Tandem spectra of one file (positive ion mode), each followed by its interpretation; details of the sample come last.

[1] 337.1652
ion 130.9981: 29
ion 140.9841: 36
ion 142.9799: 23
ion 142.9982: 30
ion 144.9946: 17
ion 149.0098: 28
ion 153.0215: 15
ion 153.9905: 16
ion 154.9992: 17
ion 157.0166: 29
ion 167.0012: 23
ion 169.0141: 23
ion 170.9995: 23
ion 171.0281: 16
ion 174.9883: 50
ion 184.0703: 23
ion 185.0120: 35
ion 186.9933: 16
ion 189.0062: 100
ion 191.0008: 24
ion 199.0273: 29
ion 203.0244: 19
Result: Likely metal adduct ion. A better scan would help confirm this. RT 7.9 min.

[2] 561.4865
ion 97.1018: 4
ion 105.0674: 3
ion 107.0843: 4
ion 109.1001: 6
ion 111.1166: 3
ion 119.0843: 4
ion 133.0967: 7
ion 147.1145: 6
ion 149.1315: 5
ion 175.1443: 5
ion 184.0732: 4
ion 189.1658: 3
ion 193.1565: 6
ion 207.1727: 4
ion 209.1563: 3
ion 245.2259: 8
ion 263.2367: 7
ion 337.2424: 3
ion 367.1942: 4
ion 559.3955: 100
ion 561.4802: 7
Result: Best ion formula, uncertain: C36H65O4+. Some main peaks are unassigned, so the spectrum may be mixed. RT 7.9 min.

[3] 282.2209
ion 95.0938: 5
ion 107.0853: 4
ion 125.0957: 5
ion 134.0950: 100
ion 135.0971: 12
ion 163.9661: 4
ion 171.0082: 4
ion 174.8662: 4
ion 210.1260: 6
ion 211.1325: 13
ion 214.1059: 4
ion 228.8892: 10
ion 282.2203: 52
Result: Ion C20H28N+, likely [M+H]+ of C20H27N; structure open. A better scan would help confirm this. RT 8.1 min.
Peaks: 282.2203 precursor | 211.1325 C15H17N+• | 210.1260 C15H16N+ (loss of C5H12) | 134.0950 C9H12N+ | 107.0853 C8H11+
Chance of each structure for C20H27N [M+H]+: N-phenyl-4-(2,4,4-trimethylpentan-2-yl)aniline, CC(C)(C)CC(C)(C)c1ccc(Nc2ccccc2)cc1 0.29 | DBDPA, CC(C)(C)c1ccc(Nc2ccc(C(C)(C)C)cc2)cc1 0.03 | not listed 0.68

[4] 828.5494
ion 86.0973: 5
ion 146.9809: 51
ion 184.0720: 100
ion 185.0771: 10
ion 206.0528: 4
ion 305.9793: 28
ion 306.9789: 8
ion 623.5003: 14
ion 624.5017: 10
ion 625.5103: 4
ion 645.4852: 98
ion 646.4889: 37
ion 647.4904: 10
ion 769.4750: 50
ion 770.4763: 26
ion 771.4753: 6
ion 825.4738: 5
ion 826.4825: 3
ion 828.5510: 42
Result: Best ion formula, uncertain: C46H80NNaO8P+. Likely class: Glycerophospholipids. RT 8.2 min.
Peaks: 828.5510 precursor | 770.4763 C43H72NaO8P+• | 769.4750 C43H71NaO8P+ (loss of C3H9N) | 624.5017 C35H72NNaO4P+ | 206.0528 C5H14NNaO4P+ | 146.9809 C2H5NaO4P+

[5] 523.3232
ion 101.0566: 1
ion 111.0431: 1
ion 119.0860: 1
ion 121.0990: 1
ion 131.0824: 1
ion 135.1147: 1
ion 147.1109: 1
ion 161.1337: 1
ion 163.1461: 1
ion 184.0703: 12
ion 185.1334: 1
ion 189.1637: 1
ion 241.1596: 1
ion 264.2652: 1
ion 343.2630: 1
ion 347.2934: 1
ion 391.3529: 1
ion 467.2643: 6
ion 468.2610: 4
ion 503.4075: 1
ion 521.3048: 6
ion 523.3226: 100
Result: Low-mass fragments fit 147.1109 C6H15N2O2+. No formula scored well. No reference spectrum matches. RT 8.3 min.

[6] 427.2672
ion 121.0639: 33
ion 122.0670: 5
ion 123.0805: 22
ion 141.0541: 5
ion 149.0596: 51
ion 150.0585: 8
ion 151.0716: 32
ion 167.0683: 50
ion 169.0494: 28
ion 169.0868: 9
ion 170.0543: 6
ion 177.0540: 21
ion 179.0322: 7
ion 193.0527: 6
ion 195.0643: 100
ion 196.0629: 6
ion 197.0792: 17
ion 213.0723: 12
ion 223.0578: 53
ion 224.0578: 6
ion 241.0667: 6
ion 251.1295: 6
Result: Best ion formula, uncertain: C23H39O7+. RT 8.3 min.
Peaks: 223.0578 C11H11O5+ | 197.0792 C10H13O4+ | 195.0643 C10H11O4+ | 179.0322 C9H7O4+ | 177.0540 C10H9O3+ | 169.0494 C8H9O4+ | 167.0683 C9H11O3+ | 149.0596 C9H9O2+ | 141.0541 C7H9O3+ | 123.0805 C8H11O+ | 121.0639 C8H9O+

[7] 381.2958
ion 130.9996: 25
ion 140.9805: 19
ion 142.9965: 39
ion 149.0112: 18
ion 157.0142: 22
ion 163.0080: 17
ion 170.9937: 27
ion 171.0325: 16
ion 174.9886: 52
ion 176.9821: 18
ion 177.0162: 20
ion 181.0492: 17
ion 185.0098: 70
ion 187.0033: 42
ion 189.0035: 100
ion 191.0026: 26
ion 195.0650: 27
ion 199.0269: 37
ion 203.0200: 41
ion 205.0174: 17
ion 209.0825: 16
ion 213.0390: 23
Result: Best ion formula, uncertain: C21H42NaO4+. Another ion of the same compound would help confirm this. Some main peaks are unassigned, so the spectrum may be mixed. RT 8.3 min.

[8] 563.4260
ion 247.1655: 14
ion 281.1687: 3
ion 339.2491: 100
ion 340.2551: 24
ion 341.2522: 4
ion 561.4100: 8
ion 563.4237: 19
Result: Best ion formula, uncertain: C32H60NaO6+. RT 8.4 min.
Peaks: 563.4237 precursor | 247.1655 C14H24NaO2+

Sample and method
Species: Homo sapiens
MS platform: maXis
Sample metadata: material: plasma
Project: S aureus infection biomarkers
Tags: GNPS, Metabolomics, plasma, human
